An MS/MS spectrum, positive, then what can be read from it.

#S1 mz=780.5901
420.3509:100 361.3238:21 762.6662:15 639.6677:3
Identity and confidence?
Probably PE 40:3, C45H84NO8P, as [M+H-H2O]+. A better scan would help confirm this. Observed at 1383 s.

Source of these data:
Mass spectrometer: LTQ Velos ETD
Method: LC-MS/MS lipidomics positive mode
Run type: pooled QC
Dataset: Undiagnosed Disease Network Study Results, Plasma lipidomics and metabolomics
